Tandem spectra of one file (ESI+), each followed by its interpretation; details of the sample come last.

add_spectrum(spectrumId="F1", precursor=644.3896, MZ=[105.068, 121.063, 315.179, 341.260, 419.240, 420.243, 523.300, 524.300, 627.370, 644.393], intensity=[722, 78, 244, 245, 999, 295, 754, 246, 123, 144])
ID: Ranked ion formulas (unconfirmed): C31H60NNaO9P+ (score 0.14, explains 86%). Elutes at 1653 s.

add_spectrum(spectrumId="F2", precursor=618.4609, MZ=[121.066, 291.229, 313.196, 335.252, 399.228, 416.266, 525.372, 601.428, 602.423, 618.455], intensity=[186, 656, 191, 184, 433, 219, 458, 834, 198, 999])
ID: Ion formula probably C33H64NO9+. This scan alone may not settle the call. Elutes at 1669 s.

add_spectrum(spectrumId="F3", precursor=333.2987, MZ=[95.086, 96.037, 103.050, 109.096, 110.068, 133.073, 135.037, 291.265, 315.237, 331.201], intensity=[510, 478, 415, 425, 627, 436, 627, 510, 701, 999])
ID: Fragments with one fitting formula: 95.086 C7H11+. Elutes at 1676 s.

add_spectrum(spectrumId="F4", precursor=642.4781, MZ=[117.071, 255.229, 256.233, 387.303, 439.318, 625.449, 626.456, 627.454, 640.536, 642.472], intensity=[100, 999, 199, 98, 81, 543, 234, 96, 145, 844], annotation=["", "C16H31O2+", "", "", "", "C32H65O11+ (NH3 lost)", "", "", "", "C32H68NO11+ precursor"])
ID: Tentatively CCCCCCCCCCCCCC(=O)OCCOCCOCCOCCOCCOCCOCCOCCOCCO or a related isomer (C32H64O11, [M+NH4]+). Estimated probability 0.59. Elutes at 1700 s.
Chance of each structure for C32H64O11 [M+NH4]+: 0.59 CCCCCCCCCCCCCC(=O)OCCOCCOCCOCCOCCOCCOCCOCCOCCO | 0.41 none of these

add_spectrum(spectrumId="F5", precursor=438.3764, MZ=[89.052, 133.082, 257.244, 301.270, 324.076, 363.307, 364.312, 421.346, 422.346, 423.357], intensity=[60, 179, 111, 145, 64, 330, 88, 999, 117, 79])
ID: Neutral losses: NH3 to 421.346. Ranked ion formulas (unconfirmed): C27H52NOS+ (score 0.17, explains 39%). Elutes at 1715 s.

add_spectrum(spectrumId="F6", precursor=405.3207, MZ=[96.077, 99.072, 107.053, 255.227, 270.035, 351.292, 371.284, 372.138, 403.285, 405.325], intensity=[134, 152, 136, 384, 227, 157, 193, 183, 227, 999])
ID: Not annotated. Elutes at 1727 s.

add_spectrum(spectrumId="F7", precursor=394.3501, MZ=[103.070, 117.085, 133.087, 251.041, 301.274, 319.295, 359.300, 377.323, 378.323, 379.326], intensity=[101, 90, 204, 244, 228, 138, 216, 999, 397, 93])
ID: Ion formula probably C21H48NO5+. This spectrum alone may not be enough to confirm it. Elutes at 1728 s.

add_spectrum(spectrumId="F8", precursor=250.0940, MZ=[95.045, 99.025, 104.048, 105.039, 112.024, 113.008, 130.035, 151.142, 203.068, 223.154], intensity=[275, 221, 732, 953, 84, 976, 999, 130, 374, 244], annotation=["", "", "C7H6N+", "", "", "", "", "", "", ""])
ID: [M+H]+ of C10H11N5O3, probably 1-(4-nitro-2,1,3-benzoxadiazol-7-yl)pyrrolidin-3-amine, NC1CCN(c2ccc([N+](=O)[O-])c3nonc23)C1. Estimated probability 0.72. Elutes at 1737 s.
Chance of each structure for C10H11N5O3 [M+H]+: 0.72 1-(4-nitro-2,1,3-benzoxadiazol-7-yl)pyrrolidin-3-amine, NC1CCN(c2ccc([N+](=O)[O-])c3nonc23)C1 | 0.28 none of these

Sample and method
Species: Bacteria (unidentified marine isolate)
Instrument: micrOTOF-Q II
Sample metadata: medium: A1 liquid medium; material: bacterial culture extract; extract: ethyl acetate; method: C18 reverse phase, ESI positive, micrOTOF-Q II; insecticidal activity class: C
Data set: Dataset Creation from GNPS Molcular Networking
